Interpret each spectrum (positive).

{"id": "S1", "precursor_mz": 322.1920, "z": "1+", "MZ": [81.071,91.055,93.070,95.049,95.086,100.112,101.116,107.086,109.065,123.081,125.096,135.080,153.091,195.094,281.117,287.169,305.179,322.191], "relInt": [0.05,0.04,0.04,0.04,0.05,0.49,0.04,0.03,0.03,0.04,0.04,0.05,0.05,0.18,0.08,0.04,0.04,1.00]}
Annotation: By mass alone: 125.096 C8H13O+, 123.081 C8H11O+, 109.065 C7H9O+, 107.086 C8H11+, 100.112 C6H14N+, 95.086 C7H11+, 95.049 C6H7O+, 93.070 C7H9+, 91.055 C7H7+, 81.071 C6H9+. No formula scored well. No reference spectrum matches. Elutes at 4.0 min.

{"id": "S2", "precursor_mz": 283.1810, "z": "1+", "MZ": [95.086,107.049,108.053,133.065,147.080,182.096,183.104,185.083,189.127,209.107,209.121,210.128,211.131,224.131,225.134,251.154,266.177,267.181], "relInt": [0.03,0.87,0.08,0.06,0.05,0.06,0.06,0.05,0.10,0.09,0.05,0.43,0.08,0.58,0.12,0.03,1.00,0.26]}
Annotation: Formula candidates: C18H23N2O+ 0.82. The first would be C18H22N2O as [M+H]+. Under C18H23N2O+: fragment formulas: 210.128 C15H16N+, 209.107 C14H13N2+, 189.127 C13H17O+, 182.096 C13H12N+, 147.080 C10H11O+, 133.065 C9H9O+, 107.049 C7H7O+. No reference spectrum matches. Elutes at 4.0 min.

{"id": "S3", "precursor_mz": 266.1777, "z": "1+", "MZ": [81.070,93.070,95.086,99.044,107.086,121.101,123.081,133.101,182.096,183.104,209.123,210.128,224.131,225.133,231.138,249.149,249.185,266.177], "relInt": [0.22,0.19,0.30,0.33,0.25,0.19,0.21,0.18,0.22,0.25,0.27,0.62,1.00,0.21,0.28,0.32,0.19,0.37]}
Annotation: Losses from the precursor: C3H6 to 224.131. No formula scored well. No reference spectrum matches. Elutes at 4.1 min.

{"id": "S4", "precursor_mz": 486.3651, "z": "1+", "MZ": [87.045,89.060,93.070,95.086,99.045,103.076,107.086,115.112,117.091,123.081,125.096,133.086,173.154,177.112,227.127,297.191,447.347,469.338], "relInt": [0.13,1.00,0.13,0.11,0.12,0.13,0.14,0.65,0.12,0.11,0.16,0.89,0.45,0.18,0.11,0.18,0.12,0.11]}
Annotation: Losses from the precursor: NH3 to 469.338. By mass alone: 123.081 C8H11O+, 115.112 C7H15O+, 107.086 C8H11+, 103.076 C5H11O2+, 99.045 C5H7O2+, 95.086 C7H11+, 93.070 C7H9+, 89.060 C4H9O2+, 87.045 C4H7O2+. Commonly read as 89.060 (polyethylene glycol unit), though other structures fit. No formula scored well. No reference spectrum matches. Elutes at 4.1 min.

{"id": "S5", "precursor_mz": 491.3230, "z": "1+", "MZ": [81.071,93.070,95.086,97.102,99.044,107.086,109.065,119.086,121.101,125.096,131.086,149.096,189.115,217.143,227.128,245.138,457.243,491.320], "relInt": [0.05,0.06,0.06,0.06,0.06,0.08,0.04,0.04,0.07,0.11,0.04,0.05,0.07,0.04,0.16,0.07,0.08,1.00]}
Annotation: By mass alone: 131.086 C10H11+, 121.101 C9H13+, 119.086 C9H11+, 109.065 C7H9O+, 107.086 C8H11+, 99.044 C5H7O2+, 97.102 C7H13+, 95.086 C7H11+, 93.070 C7H9+. No formula scored well. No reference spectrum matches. Elutes at 4.2 min.

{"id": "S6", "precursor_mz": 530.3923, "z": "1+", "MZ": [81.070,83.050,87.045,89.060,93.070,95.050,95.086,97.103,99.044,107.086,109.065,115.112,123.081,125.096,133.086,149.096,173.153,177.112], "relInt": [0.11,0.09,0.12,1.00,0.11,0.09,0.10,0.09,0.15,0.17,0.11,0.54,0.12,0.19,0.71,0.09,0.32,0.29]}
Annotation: C25H56NO10+; most likely C25H52O10 as [M+NH4]+. No structure assigned. Elutes at 4.2 min.
Peak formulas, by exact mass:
- 81.070 = C6H9+
- 83.050 = C5H7O+
- 87.045 = C4H7O2+
- 89.060 = C4H9O2+
- 93.070 = C7H9+
- 95.050 = C6H7O+
- 95.086 = C7H11+
- 99.044 = C5H7O2+
- 107.086 = C8H11+
- 109.065 = C7H9O+
- 115.112 = C7H15O+
- 123.081 = C8H11O+
- 125.096 = C8H13O+
- 133.086 = C6H13O3+
- 149.096 = C10H13O+
- 173.153 = C10H21O2+
- 177.112 = C8H17O4+

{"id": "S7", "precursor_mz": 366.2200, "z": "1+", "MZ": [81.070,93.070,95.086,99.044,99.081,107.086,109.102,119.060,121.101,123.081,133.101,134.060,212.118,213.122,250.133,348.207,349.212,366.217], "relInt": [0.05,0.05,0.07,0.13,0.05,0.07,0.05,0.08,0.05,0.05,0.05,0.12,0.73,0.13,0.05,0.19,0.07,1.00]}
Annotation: Ion formula probably C22H28N3O2+. Elutes at 4.2 min.
Peak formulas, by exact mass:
- 81.070 = C6H9+
- 93.070 = C7H9+
- 95.086 = C7H11+
- 99.044 = C5H7O2+
- 99.081 = C6H11O+
- 107.086 = C8H11+
- 109.102 = C8H13+
- 119.060 = C7H7N2+
- 121.101 = C9H13+
- 123.081 = C8H11O+
- 133.101 = C10H13+
- 134.060 = C8H8NO+
- 212.118 = C13H14N3+ (C9H14O2 lost)
- 250.133 = C16H16N3+ (C6H12O2 lost)
- 348.207 = C22H26N3O+ (H2O lost)
- 366.217 = C22H28N3O2+ precursor

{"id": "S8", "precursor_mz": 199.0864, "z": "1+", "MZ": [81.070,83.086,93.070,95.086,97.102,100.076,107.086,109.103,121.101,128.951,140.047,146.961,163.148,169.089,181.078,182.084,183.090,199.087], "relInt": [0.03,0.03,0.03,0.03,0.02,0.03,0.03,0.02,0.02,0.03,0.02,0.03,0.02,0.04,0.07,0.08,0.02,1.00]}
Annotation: C12H11N2O+; most likely C12H10N2O as [M+H]+. No structure assigned. Elutes at 4.3 min.

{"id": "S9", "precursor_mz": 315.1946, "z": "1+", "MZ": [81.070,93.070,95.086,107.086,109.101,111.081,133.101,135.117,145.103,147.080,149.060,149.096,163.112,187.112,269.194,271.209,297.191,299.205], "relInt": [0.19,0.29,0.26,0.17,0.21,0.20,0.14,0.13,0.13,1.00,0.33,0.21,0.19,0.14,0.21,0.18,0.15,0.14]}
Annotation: Ion formula probably C20H27O3+. Elutes at 4.3 min.
Structure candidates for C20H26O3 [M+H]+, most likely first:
- 0.08 CC(C)c1ccc2c(c1)C(=O)CC1C(C)(C(=O)O)CCCC21C
- 0.03 CC(C)c1ccc2c(c1)C(=O)CC1C(C)(OC=O)CCCC21C
- 0.89 not listed
Peak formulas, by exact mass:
- 81.070 = C6H9+
- 93.070 = C7H9+
- 95.086 = C7H11+
- 107.086 = C8H11+
- 109.101 = C8H13+
- 111.081 = C7H11O+
- 133.101 = C10H13+ (C10H14O3 lost)
- 135.117 = C10H15+ (C10H12O3 lost)
- 147.080 = C10H11O+ (C10H16O2 lost)
- 149.060 = C9H9O2+ (C11H18O lost)
- 149.096 = C10H13O+ (C10H14O2 lost)
- 163.112 = C11H15O+ (C9H12O2 lost)
- 187.112 = C13H15O+ (C7H12O2 lost)

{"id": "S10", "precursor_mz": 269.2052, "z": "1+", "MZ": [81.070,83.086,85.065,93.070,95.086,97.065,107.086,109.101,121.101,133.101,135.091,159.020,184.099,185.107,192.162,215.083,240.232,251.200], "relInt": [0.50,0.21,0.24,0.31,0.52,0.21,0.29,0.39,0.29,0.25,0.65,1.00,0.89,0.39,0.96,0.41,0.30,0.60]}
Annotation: By mass alone: 121.101 C9H13+, 109.101 C8H13+, 107.086 C8H11+, 95.086 C7H11+, 93.070 C7H9+, 83.086 C6H11+, 81.070 C6H9+. No formula scored well. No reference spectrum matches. Elutes at 4.3 min.

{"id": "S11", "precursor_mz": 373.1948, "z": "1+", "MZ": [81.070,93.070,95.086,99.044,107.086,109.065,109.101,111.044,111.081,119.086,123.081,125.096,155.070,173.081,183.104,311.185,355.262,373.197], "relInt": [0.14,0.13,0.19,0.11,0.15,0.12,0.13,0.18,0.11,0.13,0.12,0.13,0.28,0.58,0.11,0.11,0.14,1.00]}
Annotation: By mass alone: 125.096 C8H13O+, 123.081 C8H11O+, 119.086 C9H11+, 111.044 C6H7O2+, 109.101 C8H13+, 109.065 C7H9O+, 107.086 C8H11+, 99.044 C5H7O2+, 95.086 C7H11+, 93.070 C7H9+, 81.070 C6H9+. No formula scored well. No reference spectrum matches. Elutes at 4.3 min.

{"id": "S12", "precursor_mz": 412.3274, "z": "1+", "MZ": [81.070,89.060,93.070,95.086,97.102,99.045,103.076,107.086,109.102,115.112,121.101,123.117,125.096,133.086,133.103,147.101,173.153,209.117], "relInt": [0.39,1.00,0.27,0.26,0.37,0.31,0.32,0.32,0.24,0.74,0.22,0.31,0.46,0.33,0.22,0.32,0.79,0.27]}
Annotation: By mass alone: 133.086 C6H13O3+, 123.117 C9H15+, 121.101 C9H13+, 115.112 C7H15O+, 109.102 C8H13+, 107.086 C8H11+, 103.076 C5H11O2+, 99.045 C5H7O2+, 97.102 C7H13+, 95.086 C7H11+, 93.070 C7H9+, 89.060 C4H9O2+, 81.070 C6H9+. Commonly read as 133.086 (polyethylene glycol unit), 89.060 (polyethylene glycol unit), though other structures fit. No formula scored well. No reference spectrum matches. Elutes at 4.4 min.

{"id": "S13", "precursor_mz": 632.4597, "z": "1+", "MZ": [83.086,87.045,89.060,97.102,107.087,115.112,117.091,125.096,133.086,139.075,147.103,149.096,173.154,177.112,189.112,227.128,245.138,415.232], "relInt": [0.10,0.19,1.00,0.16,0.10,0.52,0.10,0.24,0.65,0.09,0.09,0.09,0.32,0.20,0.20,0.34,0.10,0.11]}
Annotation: C30H66NO12+; most likely C30H62O12 as [M+NH4]+. No structure assigned. Class: Organooxygen compounds. A better scan would help confirm this. Elutes at 4.4 min.
Peak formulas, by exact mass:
- 83.086 = C6H11+
- 87.045 = C4H7O2+
- 89.060 = C4H9O2+
- 97.102 = C7H13+
- 115.112 = C7H15O+
- 117.091 = C6H13O2+
- 125.096 = C8H13O+
- 133.086 = C6H13O3+
- 139.075 = C8H11O2+
- 149.096 = C10H13O+
- 173.154 = C10H21O2+
- 177.112 = C8H17O4+
- 189.112 = C9H17O4+
- 227.128 = C12H19O4+
- 245.138 = C12H21O5+

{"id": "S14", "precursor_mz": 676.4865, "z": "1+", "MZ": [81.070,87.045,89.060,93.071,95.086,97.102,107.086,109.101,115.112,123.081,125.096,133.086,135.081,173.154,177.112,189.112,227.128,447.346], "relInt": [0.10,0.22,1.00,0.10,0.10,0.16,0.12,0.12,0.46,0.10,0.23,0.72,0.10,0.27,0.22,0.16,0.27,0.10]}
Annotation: C32H70NO13+; most likely C32H66O13 as [M+NH4]+. No structure assigned. Class: Organooxygen compounds. A better scan would help confirm this. Elutes at 4.5 min.
Peak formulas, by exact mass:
- 81.070 = C6H9+
- 87.045 = C4H7O2+
- 89.060 = C4H9O2+
- 93.071 = C7H9+
- 95.086 = C7H11+
- 97.102 = C7H13+
- 107.086 = C8H11+
- 109.101 = C8H13+
- 115.112 = C7H15O+
- 123.081 = C8H11O+
- 125.096 = C8H13O+
- 133.086 = C6H13O3+
- 135.081 = C9H11O+
- 173.154 = C10H21O2+
- 177.112 = C8H17O4+
- 189.112 = C9H17O4+
- 227.128 = C12H19O4+

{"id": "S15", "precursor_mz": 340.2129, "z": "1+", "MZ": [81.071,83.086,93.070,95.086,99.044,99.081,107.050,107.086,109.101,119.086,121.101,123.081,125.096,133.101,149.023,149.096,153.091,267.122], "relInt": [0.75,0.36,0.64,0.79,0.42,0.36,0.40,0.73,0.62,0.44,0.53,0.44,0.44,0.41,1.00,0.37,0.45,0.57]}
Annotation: Ion formula probably C18H30NO5+. Elutes at 4.6 min.
Peak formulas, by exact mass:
- 81.071 = C6H9+
- 83.086 = C6H11+
- 93.070 = C7H9+
- 95.086 = C7H11+
- 99.044 = C5H7O2+
- 99.081 = C6H11O+
- 107.050 = C7H7O+
- 107.086 = C8H11+
- 109.101 = C8H13+
- 119.086 = C9H11+
- 121.101 = C9H13+
- 123.081 = C8H11O+
- 125.096 = C8H13O+
- 133.101 = C10H13+
- 149.023 = C8H5O3+ (C10H25NO2 lost)
- 149.096 = C10H13O+ (C8H17NO4 lost)
- 153.091 = C9H13O2+ (C9H17NO3 lost)
- 267.122 = C14H19O5+ (C4H11N lost)

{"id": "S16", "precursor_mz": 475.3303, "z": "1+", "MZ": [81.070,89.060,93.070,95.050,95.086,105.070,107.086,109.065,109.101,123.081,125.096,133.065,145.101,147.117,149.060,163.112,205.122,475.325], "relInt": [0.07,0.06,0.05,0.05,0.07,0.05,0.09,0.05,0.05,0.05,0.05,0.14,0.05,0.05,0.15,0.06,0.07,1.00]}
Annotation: By mass alone: 147.117 C11H15+, 145.101 C11H13+, 109.101 C8H13+, 109.065 C7H9O+, 107.086 C8H11+, 105.070 C8H9+, 95.086 C7H11+, 95.050 C6H7O+, 93.070 C7H9+, 89.060 C4H9O2+, 81.070 C6H9+. Commonly read as 89.060 (polyethylene glycol unit), though other structures fit. No formula scored well. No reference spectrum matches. Elutes at 4.8 min.

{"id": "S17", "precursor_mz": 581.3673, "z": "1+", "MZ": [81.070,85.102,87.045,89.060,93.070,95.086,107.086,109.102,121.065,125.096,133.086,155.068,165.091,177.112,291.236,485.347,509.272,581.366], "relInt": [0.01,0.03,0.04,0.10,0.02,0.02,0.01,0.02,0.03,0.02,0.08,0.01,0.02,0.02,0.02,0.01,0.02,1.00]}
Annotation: C30H54NaO9+; most likely C30H54O9 as [M+Na]+. No structure assigned. This ion alone may not settle the call. Elutes at 5.3 min.
Peak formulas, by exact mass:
- 81.070 = C6H9+
- 85.102 = C6H13+
- 87.045 = C4H7O2+
- 89.060 = C4H9O2+
- 93.070 = C7H9+
- 95.086 = C7H11+
- 107.086 = C8H11+
- 109.102 = C8H13+
- 121.065 = C8H9O+
- 125.096 = C8H13O+
- 133.086 = C6H13O3+
- 155.068 = C6H12NaO3+
- 165.091 = C10H13O2+
- 177.112 = C8H17O4+
- 509.272 = C25H42NaO9+ (C5H12 lost)
- 581.366 = C30H54NaO9+ precursor

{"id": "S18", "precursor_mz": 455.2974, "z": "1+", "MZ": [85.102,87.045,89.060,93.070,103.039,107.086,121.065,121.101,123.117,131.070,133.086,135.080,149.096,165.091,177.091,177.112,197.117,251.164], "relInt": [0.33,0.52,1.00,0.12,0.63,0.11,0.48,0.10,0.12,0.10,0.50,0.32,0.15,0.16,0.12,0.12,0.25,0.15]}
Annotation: Tentatively CCCCCCCCCc1ccc(OCCOCCOCCOCCOCC(=O)O)cc1 or a related isomer (C25H42O7, [M+H]+). Elutes at 5.5 min.
Structure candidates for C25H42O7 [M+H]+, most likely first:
- 0.43 CCCCCCCCCc1ccc(OCCOCCOCCOCCOCC(=O)O)cc1
- 0.07 CCC(C)CCC(CC)c1ccc(OCCOCCOCCOCCOCC(=O)O)cc1
- 0.50 not listed
Peak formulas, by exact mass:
- 85.102 = C6H13+
- 87.045 = C4H7O2+
- 93.070 = C7H9+
- 103.039 = C4H7O3+
- 107.086 = C8H11+
- 121.065 = C8H9O+
- 121.101 = C9H13+
- 123.117 = C9H15+
- 131.070 = C6H11O3+
- 135.080 = C9H11O+
- 149.096 = C10H13O+
- 165.091 = C10H13O2+
- 177.091 = C11H13O2+
- 197.117 = C11H17O3+
- 251.164 = C15H23O3+

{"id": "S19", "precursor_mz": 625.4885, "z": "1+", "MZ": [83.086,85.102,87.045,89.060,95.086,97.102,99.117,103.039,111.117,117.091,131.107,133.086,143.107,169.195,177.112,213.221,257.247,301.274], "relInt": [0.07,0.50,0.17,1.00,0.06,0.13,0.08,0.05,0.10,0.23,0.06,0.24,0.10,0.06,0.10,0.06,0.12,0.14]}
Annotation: C33H69O10+; most likely C33H68O10 as [M+H]+. No structure assigned. Class: Organooxygen compounds. Elutes at 5.8 min.
Structure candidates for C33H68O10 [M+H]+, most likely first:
- 0.30 CCCCCCCCCCCCOCCOCCOCCOCCOCCOCCOCCOCCOCCOC(C)C
- 0.70 not listed
Peak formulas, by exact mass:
- 83.086 = C6H11+
- 85.102 = C6H13+
- 87.045 = C4H7O2+
- 89.060 = C4H9O2+
- 95.086 = C7H11+
- 97.102 = C7H13+
- 99.117 = C7H15+
- 103.039 = C4H7O3+
- 111.117 = C8H15+
- 117.091 = C6H13O2+
- 131.107 = C7H15O2+
- 133.086 = C6H13O3+
- 143.107 = C8H15O2+
- 169.195 = C12H25+
- 177.112 = C8H17O4+
- 213.221 = C14H29O+
- 257.247 = C16H33O2+
- 301.274 = C18H37O3+

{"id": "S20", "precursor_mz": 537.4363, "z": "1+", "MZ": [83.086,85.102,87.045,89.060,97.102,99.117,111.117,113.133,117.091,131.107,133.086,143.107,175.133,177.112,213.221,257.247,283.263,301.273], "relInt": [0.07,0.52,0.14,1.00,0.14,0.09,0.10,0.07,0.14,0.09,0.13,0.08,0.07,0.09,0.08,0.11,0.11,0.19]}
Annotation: C29H61O8+; most likely C29H60O8 as [M+H]+. No structure assigned. Class: Organooxygen compounds. Elutes at 5.8 min.
Structure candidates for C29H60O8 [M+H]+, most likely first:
- 0.11 CCCCCCCCCCCCOCCOCCOCCOCCOCCOCCOCCOC(C)C
- 0.10 CCCCCCCCCCCCOCCOCCOCCOCCOCCCCCOCCOCCO
- 0.04 CCCCCCCCCCCCOCC(C)OCC(C)OCC(C)OCCOCCOCCOCCO
- 0.75 not listed
Peak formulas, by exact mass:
- 83.086 = C6H11+
- 85.102 = C6H13+
- 87.045 = C4H7O2+
- 97.102 = C7H13+
- 99.117 = C7H15+
- 111.117 = C8H15+
- 113.133 = C8H17+
- 117.091 = C6H13O2+
- 131.107 = C7H15O2+
- 143.107 = C8H15O2+
- 175.133 = C9H19O3+
- 213.221 = C14H29O+
- 257.247 = C16H33O2+
- 283.263 = C18H35O2+
- 301.273 = C18H37O3+

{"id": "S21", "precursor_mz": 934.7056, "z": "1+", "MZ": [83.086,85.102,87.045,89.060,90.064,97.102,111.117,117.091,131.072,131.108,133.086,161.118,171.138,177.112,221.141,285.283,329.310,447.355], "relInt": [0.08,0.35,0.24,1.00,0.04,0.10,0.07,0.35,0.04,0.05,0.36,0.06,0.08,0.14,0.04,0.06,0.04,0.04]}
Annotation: C47H100NO16+; most likely C47H96O16 as [M+NH4]+. No structure assigned. Elutes at 5.9 min.
Peak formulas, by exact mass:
- 83.086 = C6H11+
- 85.102 = C6H13+
- 87.045 = C4H7O2+
- 89.060 = C4H9O2+
- 97.102 = C7H13+
- 111.117 = C8H15+
- 117.091 = C6H13O2+
- 133.086 = C6H13O3+
- 161.118 = C8H17O3+
- 171.138 = C10H19O2+
- 177.112 = C8H17O4+

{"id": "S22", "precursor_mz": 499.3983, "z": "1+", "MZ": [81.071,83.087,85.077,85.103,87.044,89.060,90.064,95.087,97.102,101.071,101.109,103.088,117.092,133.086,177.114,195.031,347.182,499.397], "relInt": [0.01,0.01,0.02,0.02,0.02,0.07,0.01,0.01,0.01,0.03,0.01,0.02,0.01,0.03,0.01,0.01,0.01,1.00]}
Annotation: Ion formula probably C27H56NaO6+. This ion alone may not settle the call. Elutes at 6.1 min.

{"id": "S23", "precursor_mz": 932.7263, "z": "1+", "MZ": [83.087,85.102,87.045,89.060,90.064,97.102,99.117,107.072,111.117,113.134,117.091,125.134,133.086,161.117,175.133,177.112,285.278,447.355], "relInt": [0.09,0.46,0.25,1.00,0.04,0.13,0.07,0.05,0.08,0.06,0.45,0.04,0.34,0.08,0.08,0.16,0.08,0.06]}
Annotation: C48H102NO15+; most likely C48H98O15 as [M+NH4]+. No structure assigned. Elutes at 6.2 min.
Peak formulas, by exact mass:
- 85.102 = C6H13+
- 87.045 = C4H7O2+
- 89.060 = C4H9O2+
- 97.102 = C7H13+
- 99.117 = C7H15+
- 111.117 = C8H15+
- 117.091 = C6H13O2+
- 133.086 = C6H13O3+
- 161.117 = C8H17O3+
- 175.133 = C9H19O3+
- 177.112 = C8H17O4+
- 285.278 = C18H37O2+

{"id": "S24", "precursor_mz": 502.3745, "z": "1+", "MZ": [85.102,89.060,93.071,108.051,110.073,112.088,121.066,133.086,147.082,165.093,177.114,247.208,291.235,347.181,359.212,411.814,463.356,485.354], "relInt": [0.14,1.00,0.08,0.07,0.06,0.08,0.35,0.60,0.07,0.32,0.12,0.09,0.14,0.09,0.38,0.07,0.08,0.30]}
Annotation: By mass alone: 93.071 C7H9+, 89.060 C4H9O2+. Commonly read as 89.060 (polyethylene glycol unit), though other structures fit. No formula scored well. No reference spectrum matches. Elutes at 7.0 min.

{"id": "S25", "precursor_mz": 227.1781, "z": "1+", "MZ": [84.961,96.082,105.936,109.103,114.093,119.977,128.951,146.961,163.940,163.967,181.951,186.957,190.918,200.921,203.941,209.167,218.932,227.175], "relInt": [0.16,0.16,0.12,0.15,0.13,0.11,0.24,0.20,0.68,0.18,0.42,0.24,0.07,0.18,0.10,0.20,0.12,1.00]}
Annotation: Losses from the precursor: H2O to 209.167. No formula scored well. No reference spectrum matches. Elutes at 8.1 min.

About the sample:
Listed for the study as a whole: Homo sapiens, environmental samples
MS platform: Orbitrap (Q-Exactive)
Study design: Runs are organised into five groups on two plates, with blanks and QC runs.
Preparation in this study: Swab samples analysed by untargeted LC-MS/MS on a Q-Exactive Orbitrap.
Run details: material: swab
